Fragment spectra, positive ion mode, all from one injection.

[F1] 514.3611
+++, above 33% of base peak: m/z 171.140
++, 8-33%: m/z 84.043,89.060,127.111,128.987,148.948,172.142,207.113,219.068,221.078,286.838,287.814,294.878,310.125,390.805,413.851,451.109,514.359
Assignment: Not annotated. tR 184 s.

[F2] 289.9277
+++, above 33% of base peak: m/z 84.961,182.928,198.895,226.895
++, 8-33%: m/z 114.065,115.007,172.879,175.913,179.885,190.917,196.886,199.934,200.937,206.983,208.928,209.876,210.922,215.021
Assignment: No annotation. tR 399 s.

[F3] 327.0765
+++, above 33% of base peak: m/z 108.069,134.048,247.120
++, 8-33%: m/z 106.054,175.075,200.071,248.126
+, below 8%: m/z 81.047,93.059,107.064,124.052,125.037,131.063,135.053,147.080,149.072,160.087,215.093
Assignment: Losses from the precursor: SO3 to 247.120. Ranked ion formulas (unconfirmed): C12H15N4O5S+ (score 0.47, explains 92%); C11H21O7P2+ (score 0.12, explains 88%). tR 135 s.

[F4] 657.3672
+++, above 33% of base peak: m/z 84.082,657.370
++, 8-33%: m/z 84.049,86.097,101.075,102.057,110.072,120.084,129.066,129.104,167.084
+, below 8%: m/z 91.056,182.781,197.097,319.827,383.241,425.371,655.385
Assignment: Not annotated. tR 143 s.

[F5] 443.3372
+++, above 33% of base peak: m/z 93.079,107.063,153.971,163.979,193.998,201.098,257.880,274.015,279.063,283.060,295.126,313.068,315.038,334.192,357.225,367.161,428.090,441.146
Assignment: Best ion formula, uncertain: C23H48NaO6+. Another ion of the same compound would help confirm this. Much of the strong signal is not assigned to this ion. tR 237 s.

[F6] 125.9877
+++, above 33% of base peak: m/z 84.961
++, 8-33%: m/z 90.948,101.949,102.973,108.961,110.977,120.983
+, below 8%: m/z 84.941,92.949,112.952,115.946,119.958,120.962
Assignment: Likely inorganic or metal-containing ion. This scan alone may not settle the call. tR 411 s.

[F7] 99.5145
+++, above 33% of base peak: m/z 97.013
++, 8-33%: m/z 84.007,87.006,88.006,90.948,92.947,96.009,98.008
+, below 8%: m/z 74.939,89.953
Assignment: Unassigned. tR 367 s.

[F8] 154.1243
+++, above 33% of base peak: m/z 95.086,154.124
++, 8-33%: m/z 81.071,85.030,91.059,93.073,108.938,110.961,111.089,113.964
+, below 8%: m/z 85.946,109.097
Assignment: Best ion formula, uncertain: C9H16NO+. Possibly formed in the source. tR 152 s.

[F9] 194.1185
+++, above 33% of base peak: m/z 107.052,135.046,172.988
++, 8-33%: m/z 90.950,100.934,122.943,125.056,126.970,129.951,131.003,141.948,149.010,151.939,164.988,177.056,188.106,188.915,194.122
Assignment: Best ion formula, uncertain: C11H16NO2+. This scan alone may not settle the call. Much of the strong signal is not assigned to this ion. tR 405 s.

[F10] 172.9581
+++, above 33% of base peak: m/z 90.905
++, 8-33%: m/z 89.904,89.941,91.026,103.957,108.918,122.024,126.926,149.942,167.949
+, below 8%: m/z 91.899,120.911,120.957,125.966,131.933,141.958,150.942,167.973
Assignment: Likely inorganic or metal-containing ion. tR 229 s.

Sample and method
Acquired on: maXis
This injection: run type: blank
Title: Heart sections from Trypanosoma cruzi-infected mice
